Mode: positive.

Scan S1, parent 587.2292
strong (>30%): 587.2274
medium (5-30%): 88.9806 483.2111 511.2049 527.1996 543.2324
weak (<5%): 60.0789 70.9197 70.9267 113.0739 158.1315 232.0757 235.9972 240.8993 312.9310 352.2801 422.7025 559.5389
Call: Ion formula probably C35H31N4O5+. This scan alone may not settle the call. Retention time: 10.8 min.

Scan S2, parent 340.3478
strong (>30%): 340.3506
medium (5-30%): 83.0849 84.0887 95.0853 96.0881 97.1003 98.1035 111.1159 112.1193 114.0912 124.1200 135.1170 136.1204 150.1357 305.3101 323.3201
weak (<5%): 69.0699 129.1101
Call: Ion formula probably C22H44NO+. The selected precursor is its M+2 isotope peak. Retention time: 11.5 min.

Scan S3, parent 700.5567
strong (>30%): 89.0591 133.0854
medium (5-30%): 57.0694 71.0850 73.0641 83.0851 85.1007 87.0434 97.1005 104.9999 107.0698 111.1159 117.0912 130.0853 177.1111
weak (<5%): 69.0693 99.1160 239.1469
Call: Tentatively CCCCCCCCCCCCCCCCOCCOCCOCCOCCOCCOCCOCCOCCOCCOCCO or a related isomer (C36H74O11, [M+NH4]+). Retention time: 11.1 min.
Annotated peaks: 57.0694 = C4H9+ | 71.0850 = C5H11+ | 73.0641 = C4H9O+ | 83.0851 = C6H11+ | 85.1007 = C6H13+ | 87.0434 = C4H7O2+ | 89.0591 = C4H9O2+ | 97.1005 = C7H13+ | 107.0698 = C4H11O3+ | 111.1159 = C8H15+ | 117.0912 = C6H13O2+ | 133.0854 = C6H13O3+ | 177.1111 = C8H17O4+
Ranked candidates for C36H74O11 [M+NH4]+: CCCCCCCCCCCCCCCCOCCOCCOCCOCCOCCOCCOCCOCCOCCOCCO (0.40) | none of these (0.60)

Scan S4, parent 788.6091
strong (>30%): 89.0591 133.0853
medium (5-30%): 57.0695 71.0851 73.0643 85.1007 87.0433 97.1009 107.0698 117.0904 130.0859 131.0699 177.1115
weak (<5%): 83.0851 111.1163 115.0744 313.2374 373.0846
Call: Tentatively CCCCCCCCCCCCCCCCOCCOCCOCCOCCOCCOCCOCCOCCOCCOCCOCCOCCO or a related isomer (C40H82O13, [M+NH4]+). Retention time: 11.1 min.
Annotated peaks: 57.0695 = C4H9+ | 71.0851 = C5H11+ | 73.0643 = C4H9O+ | 85.1007 = C6H13+ | 87.0433 = C4H7O2+ | 89.0591 = C4H9O2+ | 97.1009 = C7H13+ | 107.0698 = C4H11O3+ | 111.1163 = C8H15+ | 117.0904 = C6H13O2+ | 131.0699 = C6H11O3+ | 133.0853 = C6H13O3+ | 177.1115 = C8H17O4+
Ranked candidates for C40H82O13 [M+NH4]+: CCCCCCCCCCCCCCCCOCCOCCOCCOCCOCCOCCOCCOCCOCCOCCOCCOCCO (0.38) | CCCCCCCCC(CCCCCC)COCCOCCOCCOCCOCCOCCOCCOCCOCCOCCOCCOCCO (0.05) | CCCCCCCCCCCCC(CC)COCCOCCOCCOCCOCCOCCOCCOCCOCCOCCOCCOCCO (0.04) | none of these (0.53)

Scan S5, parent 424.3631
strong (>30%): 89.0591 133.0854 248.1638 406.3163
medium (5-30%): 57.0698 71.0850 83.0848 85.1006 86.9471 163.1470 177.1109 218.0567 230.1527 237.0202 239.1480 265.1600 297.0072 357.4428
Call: [M+NH4]+ of C22H46O6; probably Laureth-5, CCCCCCCCCCCCOCCOCCOCCOCCOCCO or a near isomer. Retention time: 10.9 min.
Annotated peaks: 57.0698 = C4H9+ | 71.0850 = C5H11+ | 83.0848 = C6H11+ | 85.1006 = C6H13+ | 163.1470 = C12H19+ | 239.1480 = C10H23O6+
Ranked candidates for C22H46O6 [M+NH4]+: Laureth-5, CCCCCCCCCCCCOCCOCCOCCOCCOCCO (0.34) | CCCCCCCC(C)CCCOCCOCCOCCOCCOCCO (0.05) | CCCC(C)CCCCCCCOCCOCCOCCOCCOCCO (0.04) | CCCCCCCCCC(C)COCCOCCOCCOCCOCCO (0.04) | CCCCCCCC(CCCC)OCCOCCOCCOCCOCCO (0.04) | none of these (0.49)

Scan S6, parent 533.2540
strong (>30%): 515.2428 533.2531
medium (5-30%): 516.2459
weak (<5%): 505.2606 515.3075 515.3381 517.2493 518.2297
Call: Ion formula probably C33H33N4O3+. Retention time: 10.8 min.
Annotated peaks: 515.2428 = C33H31N4O2+ (loss of H2O) | 533.2531 = C33H33N4O3+ (precursor)

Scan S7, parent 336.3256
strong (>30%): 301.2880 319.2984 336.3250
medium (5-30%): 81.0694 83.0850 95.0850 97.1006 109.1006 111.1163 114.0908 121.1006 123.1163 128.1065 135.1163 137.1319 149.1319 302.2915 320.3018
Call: Tentatively the lipid FA 22:2 amide (C22H41NO, [M+H]+). Retention time: 11.4 min.
Annotated peaks: 81.0694 = C6H9+ | 83.0850 = C6H11+ | 95.0850 = C7H11+ | 97.1006 = C7H13+ | 109.1006 = C8H13+ | 111.1163 = C8H15+ | 114.0908 = C6H12NO+ | 121.1006 = C9H13+ | 123.1163 = C9H15+ | 128.1065 = C7H14NO+ | 135.1163 = C10H15+ | 137.1319 = C10H17+ | 149.1319 = C11H17+ | 301.2880 = C22H37+ (loss of H2O + NH3) | 319.2984 = C22H39O+ (loss of NH3) | 336.3250 = C22H42NO+ (precursor)

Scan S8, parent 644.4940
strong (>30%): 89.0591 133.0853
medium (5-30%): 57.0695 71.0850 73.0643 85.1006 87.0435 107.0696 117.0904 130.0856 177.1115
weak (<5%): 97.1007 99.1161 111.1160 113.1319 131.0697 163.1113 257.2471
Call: Tentatively CCCCCCCCCCCCOCCOCCOCCOCCOCCOCCOCCOCCOCCOCCO or a related isomer (C32H66O11, [M+NH4]+). Likely class: Organooxygen compounds. Retention time: 11.0 min.
Annotated peaks: 57.0695 = C4H9+ | 71.0850 = C5H11+ | 73.0643 = C4H9O+ | 85.1006 = C6H13+ | 87.0435 = C4H7O2+ | 89.0591 = C4H9O2+ | 107.0696 = C4H11O3+ | 117.0904 = C6H13O2+ | 133.0853 = C6H13O3+ | 177.1115 = C8H17O4+
Ranked candidates for C32H66O11 [M+NH4]+: CCCCCCCCCCCCOCCOCCOCCOCCOCCOCCOCCOCCOCCOCCO (0.53) | none of these (0.47)

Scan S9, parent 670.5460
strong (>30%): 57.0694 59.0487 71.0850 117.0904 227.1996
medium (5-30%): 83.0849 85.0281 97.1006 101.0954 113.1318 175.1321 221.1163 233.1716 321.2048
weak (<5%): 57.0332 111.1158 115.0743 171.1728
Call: Likely formula C35H72O10 ([M+NH4]+, ion C35H76NO10+). This scan alone may not settle the call. Retention time: 11.1 min.
Annotated peaks: 57.0694 = C4H9+ | 59.0487 = C3H7O+ | 71.0850 = C5H11+ | 83.0849 = C6H11+ | 85.0281 = C4H5O2+ | 97.1006 = C7H13+ | 101.0954 = C6H13O+ | 111.1158 = C8H15+ | 113.1318 = C8H17+ | 115.0743 = C6H11O2+ | 117.0904 = C6H13O2+ | 171.1728 = C11H23O+ | 175.1321 = C9H19O3+ | 221.1163 = C13H17O3+ | 227.1996 = C14H27O2+ | 321.2048 = C19H29O4+
Ranked candidates for C35H72O10 [M+NH4]+: CCCCCCCCOCC(C)OCC(C)OCC(C)OCC(C)OCC(C)OCC(C)OCC(C)OCC(C)OCC(C)O (in silico) (0.11) | none of these (0.89)

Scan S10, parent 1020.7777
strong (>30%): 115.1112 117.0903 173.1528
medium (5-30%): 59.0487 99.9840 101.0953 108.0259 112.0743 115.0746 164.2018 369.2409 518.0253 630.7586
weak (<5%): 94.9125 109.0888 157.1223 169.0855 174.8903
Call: Fragments with one fitting formula: 173.1528 C10H21O2+, 117.0903 C6H13O2+, 115.1112 C7H15O+, 115.0746 C6H11O2+, 101.0953 C6H13O+, 59.0487 C3H7O+. Retention time: 11.4 min.

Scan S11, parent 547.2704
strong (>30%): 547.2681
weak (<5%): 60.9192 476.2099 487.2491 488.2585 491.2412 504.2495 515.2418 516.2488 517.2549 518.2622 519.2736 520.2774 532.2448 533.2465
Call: Ion formula probably C34H35N4O3+. Retention time: 11.3 min.
Annotated peaks: 476.2099 = C34H26N3+ (loss of H9NO3) | 491.2412 = C31H31N4O2+ (loss of C3H4O) | 515.2418 = C33H31N4O2+ (loss of CH4O) | 516.2488 = C33H32N4O2+• | 519.2736 = C33H35N4O2+ (loss of CO) | 532.2448 = C33H32N4O3+• | 547.2681 = C34H35N4O3+ (precursor)
Ranked candidates for C34H34N4O3 [M+H]+: C=CC1=C(C)C2=NC1=CC1=NC(=CC3=C(C)C4=C(O)C5(OC)C(=O)CCC6C(=C5C4=N3)NC(=C2)C6C)C(CC)=C1C (0.45) | none of these (0.55)

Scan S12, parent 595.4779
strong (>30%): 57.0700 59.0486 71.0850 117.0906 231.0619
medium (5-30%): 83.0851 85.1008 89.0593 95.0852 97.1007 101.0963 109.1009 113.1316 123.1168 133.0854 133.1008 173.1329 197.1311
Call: Likely formula C32H66O9 ([M+H]+, ion C32H67O9+). Retention time: 11.0 min.
Annotated peaks: 57.0700 = C4H9+ | 59.0486 = C3H7O+ | 71.0850 = C5H11+ | 83.0851 = C6H11+ | 85.1008 = C6H13+ | 95.0852 = C7H11+ | 97.1007 = C7H13+ | 101.0963 = C6H13O+ | 109.1009 = C8H13+ | 113.1316 = C8H17+ | 117.0906 = C6H13O2+ | 123.1168 = C9H15+ | 133.1008 = C10H13+ | 197.1311 = C15H17+

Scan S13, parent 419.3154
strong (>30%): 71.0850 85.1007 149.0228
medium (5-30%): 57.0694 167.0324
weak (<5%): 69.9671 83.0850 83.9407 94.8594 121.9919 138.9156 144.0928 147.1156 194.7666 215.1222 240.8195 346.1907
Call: Formula candidates: C26H43O4+, score 0.81. Top candidate: [M+H]+ of C26H42O4. Assuming C26H43O4+: fragment formulas: 167.0324 C8H7O4+, 149.0228 C8H5O3+, 147.1156 C11H15+, 85.1007 C6H13+, 71.0850 C5H11+, 57.0694 C4H9+. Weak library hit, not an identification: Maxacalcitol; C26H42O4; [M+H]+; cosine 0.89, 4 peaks. Retention time: 11.5 min.

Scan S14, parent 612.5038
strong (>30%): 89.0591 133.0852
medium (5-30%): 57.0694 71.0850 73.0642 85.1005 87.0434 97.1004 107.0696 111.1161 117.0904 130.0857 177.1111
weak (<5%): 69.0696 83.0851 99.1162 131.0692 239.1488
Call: Tentatively CCCCCCCCCCCCCCCCOCCOCCOCCOCCOCCOCCOCCOCCO or a related isomer (C32H66O9, [M+NH4]+). Retention time: 11.1 min.
Annotated peaks: 57.0694 = C4H9+ | 71.0850 = C5H11+ | 73.0642 = C4H9O+ | 83.0851 = C6H11+ | 85.1005 = C6H13+ | 87.0434 = C4H7O2+ | 97.1004 = C7H13+ | 99.1162 = C7H15+ | 107.0696 = C4H11O3+ | 111.1161 = C8H15+ | 117.0904 = C6H13O2+
Ranked candidates for C32H66O9 [M+NH4]+: CCCCCCCCCCCCCCCCOCCOCCOCCOCCOCCOCCOCCOCCO (0.70) | none of these (0.30)

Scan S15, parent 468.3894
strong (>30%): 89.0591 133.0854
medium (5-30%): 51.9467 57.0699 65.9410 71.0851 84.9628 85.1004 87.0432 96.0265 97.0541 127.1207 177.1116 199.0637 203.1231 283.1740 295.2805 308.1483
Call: Tentatively Hexaethylene glycol monododecyl ether, CCCCCCCCCCCCOCCOCCOCCOCCOCCOCCO or a related isomer (C24H50O7, [M+NH4]+). Retention time: 10.9 min.
Annotated peaks: 57.0699 = C4H9+ | 71.0851 = C5H11+ | 85.1004 = C6H13+ | 87.0432 = C4H7O2+ | 283.1740 = C12H27O7+
Ranked candidates for C24H50O7 [M+NH4]+: Hexaethylene glycol monododecyl ether, CCCCCCCCCCCCOCCOCCOCCOCCOCCOCCO (0.53) | none of these (0.47)

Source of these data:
Source given for the study: environmental samples
MS platform: LTQ Orbitrap Elite
Material: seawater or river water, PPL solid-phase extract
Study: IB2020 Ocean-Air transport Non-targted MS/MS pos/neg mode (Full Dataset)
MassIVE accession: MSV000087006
